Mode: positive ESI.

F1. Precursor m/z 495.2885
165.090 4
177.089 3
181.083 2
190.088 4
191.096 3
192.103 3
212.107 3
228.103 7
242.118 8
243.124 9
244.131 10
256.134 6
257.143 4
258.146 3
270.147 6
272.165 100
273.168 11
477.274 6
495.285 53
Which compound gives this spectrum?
Best ion formula, uncertain: C29H39N2O5+. Retention time: 119 s.
Peak formulas, by exact mass: 495.285 = C29H39N2O5+ (precursor); 477.274 = C29H37N2O4+ loss of H2O; 272.165 = C17H22NO2+; 270.147 = C17H20NO2+; 256.134 = C16H18NO2+; 244.131 = C15H18NO2+; 243.124 = C12H19O5+; 242.118 = C15H16NO2+; 228.103 = C14H14NO2+

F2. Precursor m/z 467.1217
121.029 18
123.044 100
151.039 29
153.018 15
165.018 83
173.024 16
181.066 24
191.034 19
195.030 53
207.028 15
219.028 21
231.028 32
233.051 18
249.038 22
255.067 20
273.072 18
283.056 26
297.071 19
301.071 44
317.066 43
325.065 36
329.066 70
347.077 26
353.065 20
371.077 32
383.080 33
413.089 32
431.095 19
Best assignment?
[M+H]+ of C21H22O12; probably O=C1c2c(cc(O)c(C3OC(CO)C(O)C(O)C3O)c2O)OC(c2ccc(O)c(O)c2)C1O or a near isomer. Likely class: Flavonoids. Retention time: 92 s.
Peak formulas, by exact mass: 431.095 = C21H19O10+ loss of 2 H2O; 413.089 = C21H17O9+ loss of 3 H2O; 383.080 = C20H15O8+ loss of CH8O4; 371.077 = C19H15O8+ loss of C2H8O4; 353.065 = C19H13O7+; 347.077 = C17H15O8+; 329.066 = C17H13O7+; 317.066 = C16H13O7+; 301.071 = C16H13O6+; 255.067 = C15H11O4+; 249.038 = C12H9O6+; 233.051 = C5H13O10+; 231.028 = C12H7O5+; 219.028 = C11H7O5+; 207.028 = C10H7O5+; 195.030 = C9H7O5+; 191.034 = C10H7O4+; 181.066 = C13H9O+; 165.018 = C8H5O4+; 153.018 = C7H5O4+; 151.039 = C8H7O3+; 123.044 = C7H7O2+; 121.029 = C7H5O2+
Structure candidates for C21H22O12 [M+H]+, most likely first: O=C1c2c(cc(O)c(C3OC(CO)C(O)C(O)C3O)c2O)OC(c2ccc(O)c(O)c2)C1O, p=44%; none of these, p=56%

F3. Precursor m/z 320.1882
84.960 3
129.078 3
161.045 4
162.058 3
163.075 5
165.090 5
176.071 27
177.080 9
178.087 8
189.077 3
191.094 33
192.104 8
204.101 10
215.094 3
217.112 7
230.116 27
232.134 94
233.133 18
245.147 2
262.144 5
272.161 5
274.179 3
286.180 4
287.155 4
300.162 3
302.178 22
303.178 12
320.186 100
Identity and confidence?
Best ion formula, uncertain: C18H26NO4+. Retention time: 114 s.
Peak formulas, by exact mass: 320.186 = C18H26NO4+ (precursor); 302.178 = C18H24NO3+ loss of H2O; 262.144 = C15H20NO3+ loss of C3H6O; 232.134 = C14H18NO2+ loss of C4H8O2; 230.116 = C14H16NO2+ loss of C4H10O2; 204.101 = C12H14NO2+; 192.104 = C11H14NO2+; 178.087 = C10H12NO2+; 176.071 = C10H10NO2+; 165.090 = C10H13O2+; 163.075 = C10H11O2+

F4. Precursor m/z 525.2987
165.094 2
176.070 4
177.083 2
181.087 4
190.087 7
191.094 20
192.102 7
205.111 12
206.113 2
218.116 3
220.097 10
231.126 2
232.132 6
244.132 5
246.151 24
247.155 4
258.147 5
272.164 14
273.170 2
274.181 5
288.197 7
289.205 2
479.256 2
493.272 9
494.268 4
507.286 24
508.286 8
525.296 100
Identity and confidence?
Likely formula C30H40N2O6 ([M+H]+, ion C30H41N2O6+). Retention time: 157 s.
Peak formulas, by exact mass: 525.296 = C30H41N2O6+ (precursor); 507.286 = C30H39N2O5+ loss of H2O; 493.272 = C29H37N2O5+ loss of CH4O; 479.256 = C28H35N2O5+ loss of C2H6O; 288.197 = C18H26NO2+; 274.181 = C17H24NO2+; 272.164 = C17H22NO2+; 258.147 = C16H20NO2+; 246.151 = C15H20NO2+; 244.132 = C15H18NO2+; 232.132 = C14H18NO2+; 220.097 = C12H14NO3+; 218.116 = C13H16NO2+; 192.102 = C11H14NO2+; 190.087 = C11H12NO2+; 181.087 = C10H13O3+; 176.070 = C10H10NO2+

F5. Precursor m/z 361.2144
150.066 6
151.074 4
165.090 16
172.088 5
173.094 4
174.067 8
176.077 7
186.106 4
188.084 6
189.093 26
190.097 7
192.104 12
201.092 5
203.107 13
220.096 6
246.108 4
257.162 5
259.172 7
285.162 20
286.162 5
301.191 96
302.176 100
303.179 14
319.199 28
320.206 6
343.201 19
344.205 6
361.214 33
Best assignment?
Likely formula C20H28N2O4 ([M+H]+, ion C20H29N2O4+). Retention time: 152 s.
Peak formulas, by exact mass: 361.214 = C20H29N2O4+ (precursor); 343.201 = C20H27N2O3+ loss of H2O; 319.199 = C18H27N2O3+ loss of C2H2O; 302.176 = C18H24NO3+ loss of C2H5NO; 301.191 = C18H25N2O2+ loss of C2H4O2; 285.162 = C17H21N2O2+ loss of C3H8O2; 259.172 = C17H23O2+; 220.096 = C12H14NO3+; 203.107 = C13H15O2+; 201.092 = C13H13O2+; 192.104 = C11H14NO2+; 189.093 = C12H13O2+; 173.094 = C12H13O+; 165.090 = C10H13O2+

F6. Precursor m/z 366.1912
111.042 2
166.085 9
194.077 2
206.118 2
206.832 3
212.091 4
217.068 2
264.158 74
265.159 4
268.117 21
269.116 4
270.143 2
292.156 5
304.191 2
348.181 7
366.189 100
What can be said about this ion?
[M+Na]+ of C17H29NO6, probably CCC=C(C)C(O)C(C)C(=O)NCC(=O)C(C)C(O)C(C)C(=O)O. Likely class: Hydroxy acids and derivatives. Retention time: 149 s.
Peak formulas, by exact mass: 366.189 = C17H29NNaO6+ (precursor); 348.181 = C17H27NNaO5+ loss of H2O; 292.156 = C16H22NO4+ loss of CH7NaO2
Structure candidates for C17H29NO6 [M+Na]+, most likely first: CCC=C(C)C(O)C(C)C(=O)NCC(=O)C(C)C(O)C(C)C(=O)O, p=79%; none of these, p=21%

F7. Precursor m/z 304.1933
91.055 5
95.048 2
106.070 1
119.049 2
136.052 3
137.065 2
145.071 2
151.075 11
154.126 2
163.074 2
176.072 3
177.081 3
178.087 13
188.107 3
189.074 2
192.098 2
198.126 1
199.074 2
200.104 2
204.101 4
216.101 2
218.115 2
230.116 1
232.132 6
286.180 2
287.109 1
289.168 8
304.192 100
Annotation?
Best ion formula, uncertain: C18H26NO3+. Retention time: 107 s.
Peak formulas, by exact mass: 304.192 = C18H26NO3+ (precursor); 286.180 = C18H24NO2+ loss of H2O; 232.132 = C14H18NO2+ loss of C4H8O; 230.116 = C14H16NO2+ loss of C4H10O; 216.101 = C13H14NO2+ loss of C5H12O; 204.101 = C12H14NO2+; 198.126 = C14H16N+; 188.107 = C12H14NO+; 178.087 = C10H12NO2+; 176.072 = C10H10NO2+; 163.074 = C10H11O2+; 151.075 = C9H11O2+; 119.049 = C8H7O+; 95.048 = C6H7O+; 91.055 = C7H7+
Structure candidates for C18H25NO3 [M+H]+, most likely first: CC(C)CC1CN2CCc3cc(O)c(CO)cc3C2CC1=O, p=6%; CCC1CN2CCc3cc(O)c(OC)cc3C2CC1CC=O, p=4%; none of these, p=90%

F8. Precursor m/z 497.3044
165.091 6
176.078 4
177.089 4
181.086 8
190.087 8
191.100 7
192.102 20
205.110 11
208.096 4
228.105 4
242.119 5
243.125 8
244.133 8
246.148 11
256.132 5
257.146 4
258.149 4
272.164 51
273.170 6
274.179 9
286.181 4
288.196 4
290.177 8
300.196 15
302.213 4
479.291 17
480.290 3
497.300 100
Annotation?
[M+H]+ of C29H40N2O5, probably CCC1C[N+]2([O-])CCc3cc(OC)c(OC)cc3C2CC1CC1NCCc2cc(OC)c(OC)cc21. Retention time: 122 s.
Peak formulas, by exact mass: 497.300 = C29H41N2O5+ (precursor); 479.291 = C29H39N2O4+ loss of H2O; 302.213 = C19H28NO2+; 300.196 = C19H26NO2+; 290.177 = C17H24NO3+ from *C1CC2c3cc(OC)c(OC)cc3CC[N+]2([O-])CC1CC; 288.196 = C18H26NO2+; 286.181 = C18H24NO2+; 274.179 = C17H24NO2+; 272.164 = C17H22NO2+; 258.149 = C16H20NO2+; 256.132 = C16H18NO2+; 246.148 = C15H20NO2+; 244.133 = C15H18NO2+; 242.119 = C15H16NO2+; 208.096 = C11H14NO3+; 192.102 = C11H14NO2+ from *C1NCCc2cc(OC)c(OC)cc21; 190.087 = C11H12NO2+; 181.086 = C10H13O3+; 165.091 = C10H13O2+
Structure candidates for C29H40N2O5 [M+H]+, most likely first: CCC1C[N+]2([O-])CCc3cc(OC)c(OC)cc3C2CC1CC1NCCc2cc(OC)c(OC)cc21, p=81%; CCC1CN(O)C2CC1CC1c3cc(OC)c(OC)cc3CCN1CCc1cc(OC)c(OC)cc12, p=4%; none of these, p=15%

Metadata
Mass spectrometer: Maxis II HD Bruker q-TOF
Run type: standard
Project: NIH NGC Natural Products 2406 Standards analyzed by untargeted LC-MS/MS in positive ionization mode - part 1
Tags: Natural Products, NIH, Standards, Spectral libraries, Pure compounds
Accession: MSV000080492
